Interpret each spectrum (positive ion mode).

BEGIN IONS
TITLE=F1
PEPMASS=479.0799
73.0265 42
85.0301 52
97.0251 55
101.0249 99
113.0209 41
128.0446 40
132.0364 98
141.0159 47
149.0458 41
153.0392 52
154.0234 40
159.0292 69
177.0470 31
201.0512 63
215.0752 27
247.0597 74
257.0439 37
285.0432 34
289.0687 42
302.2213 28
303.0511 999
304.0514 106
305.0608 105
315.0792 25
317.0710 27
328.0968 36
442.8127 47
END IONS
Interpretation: [M+H]+ of C21H18O13; a weak lead is Quercetin-3-O-glucuronide, O=C(O)C1OC(Oc2c(-c3ccc(O)c(O)c3)oc3cc(O)cc(O)c3c2=O)C(O)C(O)C1O or something close to it. Likely class: Flavonoids. This scan alone may not settle the call. RT = 421 s.
Candidates for C21H18O13 [M+H]+, with the chance of each: Quercetin-3-O-glucuronide, O=C(O)C1OC(Oc2c(-c3ccc(O)c(O)c3)oc3cc(O)cc(O)c3c2=O)C(O)C(O)C1O, p=0.30 | other, p=0.70
Fragment ions: 153.0392: C4H9O6+ | 159.0292: C6H7O5+ | 247.0597: C13H11O5+ | 289.0687: C15H13O6+ loss of C6H6O7 | 303.0511: C15H11O7+ loss of C6H8O6

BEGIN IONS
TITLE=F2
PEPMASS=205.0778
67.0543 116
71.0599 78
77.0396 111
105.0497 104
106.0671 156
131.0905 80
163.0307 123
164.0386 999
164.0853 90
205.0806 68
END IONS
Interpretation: Tentative composition C11H13N2S+. This scan alone may not settle the call. Some main peaks are unassigned, so the spectrum may be mixed. RT = 384 s

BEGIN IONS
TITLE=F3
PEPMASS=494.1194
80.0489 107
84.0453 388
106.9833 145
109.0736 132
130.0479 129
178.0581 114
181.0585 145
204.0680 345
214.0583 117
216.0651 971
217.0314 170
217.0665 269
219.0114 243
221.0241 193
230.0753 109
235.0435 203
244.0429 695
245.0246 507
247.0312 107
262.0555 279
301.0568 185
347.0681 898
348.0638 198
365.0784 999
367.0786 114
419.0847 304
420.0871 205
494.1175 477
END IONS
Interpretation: Tentative composition C21H24N3O9S+. RT = 413 s.
Candidates for C21H23N3O9S [M+H]+, with the chance of each: CC1=C(SCC(NC(=O)CCC(N)C(=O)O)C(=O)NCC(=O)O)C(=O)c2c(O)cccc2C1=O, p=0.12 | other, p=0.88
Fragment ions: 80.0489: C5H6N+ | 84.0453: C4H6NO+ | 204.0680: C8H14NO3S+ | 214.0583: C8H10N2O5+• | 262.0555: C9H12NO8+ | 348.0638: C15H14N3O5S+ loss of C6H10O4 | 365.0784: C16H17N2O6S+ loss of C5H7NO3 | 420.0871: C18H18N3O7S+ loss of C3H6O2 | 494.1175: C21H24N3O9S+ (precursor)

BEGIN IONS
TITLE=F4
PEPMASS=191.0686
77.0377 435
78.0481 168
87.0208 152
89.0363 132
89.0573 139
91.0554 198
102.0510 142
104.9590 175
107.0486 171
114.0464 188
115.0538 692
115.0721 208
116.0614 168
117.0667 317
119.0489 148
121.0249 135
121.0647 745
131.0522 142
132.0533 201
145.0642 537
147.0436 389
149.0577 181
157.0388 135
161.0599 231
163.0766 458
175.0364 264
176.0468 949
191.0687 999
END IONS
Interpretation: Ion C11H11O3+, likely [M+H]+ of C11H10O3; structure open. This scan alone may not settle the call. RT = 430 s.
Fragment ions: 77.0377: C6H5+ loss of C5H6O3 | 107.0486: C7H7O+ loss of C4H4O2 | 114.0464: C9H6+• | 115.0538: C9H7+ loss of C2H4O3 | 116.0614: C9H8+• | 119.0489: C8H7O+ loss of C3H4O2 | 121.0647: C8H9O+ loss of C3H2O2 | 145.0642: C10H9O+ loss of CH2O2 | 147.0436: C9H7O2+ loss of C2H4O | 161.0599: C10H9O2+ loss of CH2O | 176.0468: C10H8O3+• | 191.0687: C11H11O3+ (precursor)

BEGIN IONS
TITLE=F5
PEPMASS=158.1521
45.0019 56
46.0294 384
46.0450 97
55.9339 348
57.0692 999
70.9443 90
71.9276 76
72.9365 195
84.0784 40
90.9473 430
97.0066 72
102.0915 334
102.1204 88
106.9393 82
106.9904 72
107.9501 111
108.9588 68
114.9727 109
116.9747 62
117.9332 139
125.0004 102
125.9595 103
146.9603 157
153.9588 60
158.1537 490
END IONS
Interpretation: Ion C9H20NO+, likely [M+H]+ of C9H19NO; structure open. RT = 782 s.
Fragment ions: 46.0294: CH4NO+ loss of C8H16 | 57.0692: C4H9+ loss of C5H11NO | 102.0915: C5H12NO+ loss of C4H8 | 158.1537: C9H20NO+ (precursor)

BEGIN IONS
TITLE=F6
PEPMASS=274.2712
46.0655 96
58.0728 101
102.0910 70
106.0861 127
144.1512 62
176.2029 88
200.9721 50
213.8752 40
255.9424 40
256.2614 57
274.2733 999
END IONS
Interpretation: Tentative composition C16H36NO2+. This scan alone may not settle the call. RT = 723 s.
Candidates, with the chance of each: Palmitic acid, CCCCCCCCCCCCCCCC(=O)O as [M+NH4]+, p=0.27 | Lauryldiethanolamine, CCCCCCCCCCCCN(CCO)CCO as [M+H]+, p=0.23 | other, p=0.50
Fragment ions: 46.0655: C2H8N+ | 102.0910: C5H12NO+ loss of C11H24O | 106.0861: C4H12NO2+ loss of C12H24 | 256.2614: C16H34NO+ loss of H2O | 274.2733: C16H36NO2+ (precursor)

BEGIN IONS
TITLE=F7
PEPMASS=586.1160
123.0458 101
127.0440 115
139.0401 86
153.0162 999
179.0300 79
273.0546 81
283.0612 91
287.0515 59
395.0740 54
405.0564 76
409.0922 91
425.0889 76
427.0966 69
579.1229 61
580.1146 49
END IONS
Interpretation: Tentative composition C24H28NO14S+. This scan alone may not settle the call. Some main peaks are unassigned, so the spectrum may be mixed. RT = 390 s

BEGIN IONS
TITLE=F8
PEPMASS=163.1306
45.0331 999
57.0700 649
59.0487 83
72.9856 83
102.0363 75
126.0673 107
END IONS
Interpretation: Small ions: 59.0487 C3H7O+, 45.0331 C2H5O+. RT = 457 s

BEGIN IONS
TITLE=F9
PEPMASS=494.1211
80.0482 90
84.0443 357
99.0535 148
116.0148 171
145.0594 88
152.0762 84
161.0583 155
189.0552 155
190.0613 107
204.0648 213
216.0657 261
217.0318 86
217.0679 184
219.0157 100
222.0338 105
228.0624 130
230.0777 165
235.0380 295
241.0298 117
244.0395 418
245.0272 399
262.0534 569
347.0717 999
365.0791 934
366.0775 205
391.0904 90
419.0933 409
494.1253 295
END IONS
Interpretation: Tentative composition C21H24N3O9S+. RT = 413 s.
Candidates for C21H23N3O9S [M+H]+, with the chance of each: CC1=C(SCC(NC(=O)CCC(N)C(=O)O)C(=O)NCC(=O)O)C(=O)c2c(O)cccc2C1=O, p=0.12 | other, p=0.88
Fragment ions: 80.0482: C5H6N+ | 84.0443: C4H6NO+ | 145.0594: C5H9N2O3+ | 189.0552: C11H9O3+ | 190.0613: C9H8N3O2+ | 204.0648: C11H10NO3+ | 217.0318: C12H9O2S+ | 217.0679: C13H13OS+ | 219.0157: C4H11O8S+ | 230.0777: C8H12N3O5+ | 365.0791: C16H17N2O6S+ loss of C5H7NO3 | 391.0904: C21H15N2O6+ loss of H9NO3S | 419.0933: C18H17N3O9+• | 494.1253: C21H24N3O9S+ (precursor)

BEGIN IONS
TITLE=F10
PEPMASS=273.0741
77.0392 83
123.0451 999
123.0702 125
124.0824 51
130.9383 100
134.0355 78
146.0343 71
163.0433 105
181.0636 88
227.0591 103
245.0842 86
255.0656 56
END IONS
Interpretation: Ion formula C15H13O5+; adduct and structure open. This scan alone may not settle the call. RT = 410 s

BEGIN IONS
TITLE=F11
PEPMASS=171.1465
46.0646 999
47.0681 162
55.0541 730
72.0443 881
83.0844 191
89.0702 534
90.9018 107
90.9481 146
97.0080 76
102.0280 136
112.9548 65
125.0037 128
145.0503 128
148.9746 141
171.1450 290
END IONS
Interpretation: Small ions: 89.0702 C3H9N2O+, 83.0844 C6H11+, 46.0646 C2H8N+. RT = 533 s

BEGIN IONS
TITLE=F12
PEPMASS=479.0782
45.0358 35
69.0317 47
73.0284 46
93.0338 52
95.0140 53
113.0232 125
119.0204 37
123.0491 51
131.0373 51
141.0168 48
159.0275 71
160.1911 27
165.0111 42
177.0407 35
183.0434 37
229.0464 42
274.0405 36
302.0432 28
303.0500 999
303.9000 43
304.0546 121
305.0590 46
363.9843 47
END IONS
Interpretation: Likely Quercetin-3-O-glucuronide, O=C(O)C1OC(Oc2c(-c3ccc(O)c(O)c3)oc3cc(O)cc(O)c3c2=O)C(O)C(O)C1O or a close isomer (C21H18O13, [M+H]+). Likely class: Flavonoids. RT = 437 s.
Candidates for C21H18O13 [M+H]+, with the chance of each: Quercetin-3-O-glucuronide, O=C(O)C1OC(Oc2c(-c3ccc(O)c(O)c3)oc3cc(O)cc(O)c3c2=O)C(O)C(O)C1O, p=0.82 | other, p=0.18
Fragment ions: 73.0284: C3H5O2+ | 93.0338: C6H5O+ | 113.0232: C5H5O3+ | 141.0168: C6H5O4+ | 159.0275: C6H7O5+ | 303.0500: C15H11O7+ loss of C6H8O6

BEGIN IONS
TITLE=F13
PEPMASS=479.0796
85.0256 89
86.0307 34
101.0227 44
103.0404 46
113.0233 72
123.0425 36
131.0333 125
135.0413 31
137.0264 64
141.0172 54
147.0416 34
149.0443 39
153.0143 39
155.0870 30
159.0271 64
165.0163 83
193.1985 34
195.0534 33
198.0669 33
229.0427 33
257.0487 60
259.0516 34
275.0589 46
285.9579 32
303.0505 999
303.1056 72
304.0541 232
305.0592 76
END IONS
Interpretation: [M+H]+ of C21H18O13; a weak lead is Quercetin-3-O-glucuronide, O=C(O)C1OC(Oc2c(-c3ccc(O)c(O)c3)oc3cc(O)cc(O)c3c2=O)C(O)C(O)C1O or something close to it. Likely class: Flavonoids. This scan alone may not settle the call. RT = 422 s.
Candidates for C21H18O13 [M+H]+, with the chance of each: Quercetin-3-O-glucuronide, O=C(O)C1OC(Oc2c(-c3ccc(O)c(O)c3)oc3cc(O)cc(O)c3c2=O)C(O)C(O)C1O, p=0.57 | other, p=0.43
Fragment ions: 101.0227: C4H5O3+ | 113.0233: C5H5O3+ | 131.0333: C5H7O4+ | 141.0172: C6H5O4+ | 303.0505: C15H11O7+ loss of C6H8O6

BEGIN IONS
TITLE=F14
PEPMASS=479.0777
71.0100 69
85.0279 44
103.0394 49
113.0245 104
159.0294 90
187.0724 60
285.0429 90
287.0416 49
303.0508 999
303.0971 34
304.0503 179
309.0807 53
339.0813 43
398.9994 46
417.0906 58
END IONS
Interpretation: Likely Quercetin-3-O-glucuronide, O=C(O)C1OC(Oc2c(-c3ccc(O)c(O)c3)oc3cc(O)cc(O)c3c2=O)C(O)C(O)C1O or a close isomer (C21H18O13, [M+H]+). Likely class: Flavonoids. RT = 421 s.
Candidates for C21H18O13 [M+H]+, with the chance of each: Quercetin-3-O-glucuronide, O=C(O)C1OC(Oc2c(-c3ccc(O)c(O)c3)oc3cc(O)cc(O)c3c2=O)C(O)C(O)C1O, p=0.82 | other, p=0.18
Fragment ions: 85.0279: C4H5O2+ | 103.0394: C4H7O3+ | 159.0294: C6H7O5+ | 303.0508: C15H11O7+ loss of C6H8O6

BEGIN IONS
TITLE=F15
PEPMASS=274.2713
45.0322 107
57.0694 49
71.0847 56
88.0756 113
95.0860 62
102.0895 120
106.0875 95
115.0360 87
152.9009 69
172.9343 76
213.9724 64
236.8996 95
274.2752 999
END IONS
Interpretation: Ion formula C16H36NO2+; adduct and structure open. This scan alone may not settle the call. RT = 723 s

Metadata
Organism or sample type: Nepenthes x ventrata
Mass spectrometer: Bruker Daltonics maXis series
Study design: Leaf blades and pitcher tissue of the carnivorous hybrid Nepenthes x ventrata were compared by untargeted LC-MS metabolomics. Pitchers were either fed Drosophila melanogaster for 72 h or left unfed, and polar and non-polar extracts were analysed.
Treatment: untreated (no prey)
Material: pitcher tissue
Method: diluted 1:10 injection, positive mode
Time: 72 h
Extract: polar (methanol buffer)
Project: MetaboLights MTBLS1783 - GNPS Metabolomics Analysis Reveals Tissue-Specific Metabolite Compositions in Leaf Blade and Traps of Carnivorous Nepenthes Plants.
Keywords: GNPS Metabolomics MetaboLights
MassIVE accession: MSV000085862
